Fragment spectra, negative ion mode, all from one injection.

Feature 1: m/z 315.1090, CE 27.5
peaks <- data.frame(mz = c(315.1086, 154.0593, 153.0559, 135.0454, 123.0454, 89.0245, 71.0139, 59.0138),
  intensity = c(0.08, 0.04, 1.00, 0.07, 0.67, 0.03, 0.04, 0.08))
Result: [M-H]- of C14H20O8; a weak lead is Cimidahurinine, OCCc1ccc(O)c(OC2OC(CO)C(O)C(O)C2O)c1 or something close to it. Class: Organooxygen compounds. Estimated probability 0.51.
Assigned peaks: 315.1086 = C14H19O8- (precursor); 153.0559 = C8H9O3-; 135.0454 = C8H7O2-; 123.0454 = C7H7O2-; 59.0138 = C2H3O2-
Structure candidates for C14H20O8 [M-H]-, most likely first: 10% 2-Hydroxy-4-(2-hydroxyethyl)phenyl-beta-D-glucopyranoside, OCCc1ccc(OC2OC(CO)C(O)C(O)C2O)c(O)c1; 5% Cimidahurinine, OCCc1ccc(O)c(OC2OC(CO)C(O)C(O)C2O)c1; 85% not listed

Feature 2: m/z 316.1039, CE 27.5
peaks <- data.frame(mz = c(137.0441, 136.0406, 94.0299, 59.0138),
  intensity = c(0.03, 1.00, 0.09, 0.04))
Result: C13H18NO8-; most likely C13H19NO8 as [M-H]-. No structure assigned. Estimated probability 0.88.
Assigned peaks: 136.0406 = C7H6NO2-; 94.0299 = C5H4NO-; 59.0138 = C2H3O2-

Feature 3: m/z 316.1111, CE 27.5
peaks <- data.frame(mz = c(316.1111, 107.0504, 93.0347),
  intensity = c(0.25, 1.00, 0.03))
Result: Ranked ion formulas (unconfirmed): C18H19ClNO2- 0.26. Low-mass fragments fit 107.0504 C7H7O-.

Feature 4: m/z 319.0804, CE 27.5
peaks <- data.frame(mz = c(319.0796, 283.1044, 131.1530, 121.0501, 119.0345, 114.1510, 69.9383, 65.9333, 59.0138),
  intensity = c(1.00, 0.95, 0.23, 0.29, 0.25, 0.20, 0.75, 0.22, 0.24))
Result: Losses from the precursor: HCl to 283.1044. Low-mass fragments fit 59.0138 C2H3O2-.

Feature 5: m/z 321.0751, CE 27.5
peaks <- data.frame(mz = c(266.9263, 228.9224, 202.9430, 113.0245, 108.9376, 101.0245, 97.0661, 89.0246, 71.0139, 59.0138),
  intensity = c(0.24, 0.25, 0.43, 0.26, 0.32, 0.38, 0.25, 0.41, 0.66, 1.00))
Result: Low-mass fragments fit 113.0245 C5H5O3-, 101.0245 C4H5O3-, 97.0661 C6H9O-, 89.0246 C3H5O3-, 71.0139 C3H3O2-, 59.0138 C2H3O2-. Commonly read as 113.0245 (hexuronic acid or hexose fragment), 89.0246 (lactate), though other structures fit.

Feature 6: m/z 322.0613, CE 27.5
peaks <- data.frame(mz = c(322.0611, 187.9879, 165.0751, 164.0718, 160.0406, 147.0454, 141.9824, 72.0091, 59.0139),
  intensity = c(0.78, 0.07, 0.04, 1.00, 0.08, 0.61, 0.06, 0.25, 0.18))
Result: Low-mass fragments fit 72.0091 C2H2NO2-, 59.0139 C2H3O2-.

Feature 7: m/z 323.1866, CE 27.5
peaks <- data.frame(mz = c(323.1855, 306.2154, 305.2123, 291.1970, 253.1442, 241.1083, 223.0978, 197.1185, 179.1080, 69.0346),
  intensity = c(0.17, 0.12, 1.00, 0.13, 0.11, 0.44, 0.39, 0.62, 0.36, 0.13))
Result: C18H27O5-; most likely C18H28O5 as [M-H]-. No structure assigned. Estimated probability 0.94.
Assigned peaks: 323.1855 = C18H27O5- (precursor); 253.1442 = C14H21O4- (loss of C4H6O); 241.1083 = C12H17O5- (loss of C6H10); 223.0978 = C12H15O4-; 197.1185 = C11H17O3-; 179.1080 = C11H15O2-; 69.0346 = C4H5O-

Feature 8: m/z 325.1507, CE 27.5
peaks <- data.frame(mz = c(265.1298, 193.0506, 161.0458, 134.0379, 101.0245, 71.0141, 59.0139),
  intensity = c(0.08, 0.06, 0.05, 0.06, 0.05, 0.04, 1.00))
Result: C13H25O9-; most likely C11H22O7 as [M+CH3COO]-. No structure assigned. Estimated probability 0.85.
Assigned peaks: 265.1298 = C11H21O7- (loss of C2H4O2); 193.0506 = C10H9O4-; 161.0458 = C6H9O5-; 101.0245 = C4H5O3-; 71.0141 = C3H3O2-; 59.0139 = C2H3O2-

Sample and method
Source given for the study: Aconitum carmichaelii
MS platform: Q Exactive
Project: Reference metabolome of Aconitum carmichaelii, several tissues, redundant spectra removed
